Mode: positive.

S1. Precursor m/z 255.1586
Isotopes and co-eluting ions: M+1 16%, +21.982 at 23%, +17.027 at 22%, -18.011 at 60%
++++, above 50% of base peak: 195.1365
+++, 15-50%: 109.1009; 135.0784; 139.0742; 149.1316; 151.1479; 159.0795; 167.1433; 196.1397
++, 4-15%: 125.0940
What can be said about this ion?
Likely formula C14H22O4 ([M+H]+, ion C14H23O4+). This scan alone may not settle the call. (p = 0.85). Eluted at 305 s. CE 18.
Peaks: 195.1365 = C12H19O2+ (loss of C2H4O2) | 159.0795 = C11H11O+ (loss of C3H12O3) | 151.1479 = C11H19+ | 149.1316 = C11H17+ | 139.0742 = C8H11O2+ | 109.1009 = C8H13+

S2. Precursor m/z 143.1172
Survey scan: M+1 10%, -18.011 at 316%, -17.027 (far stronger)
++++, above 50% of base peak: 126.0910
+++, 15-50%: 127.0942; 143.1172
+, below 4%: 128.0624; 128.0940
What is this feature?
Likely formula C7H14N2O ([M+H]+, ion C7H15N2O+). (p = 0.74). Eluted at 293 s. CE 9.
Peaks: 143.1172 = C7H15N2O+ (precursor) | 126.0910 = C7H12NO+ (loss of NH3)

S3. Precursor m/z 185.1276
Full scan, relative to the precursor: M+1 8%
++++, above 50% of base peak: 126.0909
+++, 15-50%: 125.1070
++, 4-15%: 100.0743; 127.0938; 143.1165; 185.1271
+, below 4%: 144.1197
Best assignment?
Tentatively N-[3-(2-oxopyrrolidin-1-yl)propyl]acetamide, CC(=O)NCCCN1CCCC1=O (C9H16N2O2, [M+H]+). Likely class: Pyrrolidines. (p = 0.70). Eluted at 289 s. CE 12.
Peaks: 185.1271 = C9H17N2O2+ (precursor) | 143.1165 = C7H15N2O+ (loss of C2H2O) | 126.0909 = C7H12NO+ (loss of C2H5NO) | 125.1070 = C7H13N2+ (loss of C2H4O2) | 100.0743 = C5H10NO+ (loss of C4H7NO)
Chance of each structure for C9H16N2O2 [M+H]+: 70% N-[3-(2-oxopyrrolidin-1-yl)propyl]acetamide, CC(=O)NCCCN1CCCC1=O | 30% not listed

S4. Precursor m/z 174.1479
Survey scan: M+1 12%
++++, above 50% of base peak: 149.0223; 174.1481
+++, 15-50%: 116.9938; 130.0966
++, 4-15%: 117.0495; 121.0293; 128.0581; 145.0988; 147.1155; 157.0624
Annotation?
Best ion formula, uncertain: C9H20NO2+. Eluted at 298 s. CE 11.

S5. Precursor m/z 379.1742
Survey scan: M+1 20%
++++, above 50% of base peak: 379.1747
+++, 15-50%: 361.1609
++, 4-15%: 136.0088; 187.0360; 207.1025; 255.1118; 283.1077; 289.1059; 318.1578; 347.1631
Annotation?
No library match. No confident formula. Eluted at 299 s. CE 28.

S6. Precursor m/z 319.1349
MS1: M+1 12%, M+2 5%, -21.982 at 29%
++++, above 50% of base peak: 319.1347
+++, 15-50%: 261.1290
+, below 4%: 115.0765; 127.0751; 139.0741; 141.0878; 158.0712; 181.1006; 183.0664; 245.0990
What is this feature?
Best ion formula, uncertain: C12H24NaO8+. (p = 0.59). Eluted at 250 s. CE 23.
Peaks: 319.1347 = C12H24NaO8+ (precursor) | 261.1290 = C10H22NaO6+ (loss of C2H2O2) | 245.0990 = C9H18NaO6+ (loss of C3H6O2) | 158.0712 = C11H10O+• | 141.0878 = C6H14NaO2+ | 139.0741 = C8H11O2+ | 127.0751 = C7H11O2+

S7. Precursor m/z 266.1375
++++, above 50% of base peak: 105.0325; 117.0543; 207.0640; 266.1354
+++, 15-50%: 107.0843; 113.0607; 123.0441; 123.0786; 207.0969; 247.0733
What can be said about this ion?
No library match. Ranked ion formulas (unconfirmed): C14H20NO4+ 0.62. Assuming C14H20NO4+: peaks explained: 207.0640 C11H11O4+, 123.0441 C7H7O2+, 117.0543 C5H9O3+, 107.0843 C8H11+, 105.0325 C7H5O+. Mass differences fit C3H9N to 207.0640. Eluted at 289 s. CE 19.

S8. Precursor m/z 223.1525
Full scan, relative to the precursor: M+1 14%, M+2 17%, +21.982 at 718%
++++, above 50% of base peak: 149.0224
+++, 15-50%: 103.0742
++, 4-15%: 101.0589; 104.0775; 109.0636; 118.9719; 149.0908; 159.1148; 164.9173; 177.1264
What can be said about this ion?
Best ion formula, uncertain: C10H23O5+. Much of the strong signal is not assigned to this ion. Eluted at 278 s. CE 15.

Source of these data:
Source: Homo sapiens
Mass spectrometer: Agilent 6550 QTOF
Method: RPLC positive mode
Material: follicular fluid
Clinical group: unexplained infertility
Run details: fertility status: UI; sample source: Follicular fluid
Project: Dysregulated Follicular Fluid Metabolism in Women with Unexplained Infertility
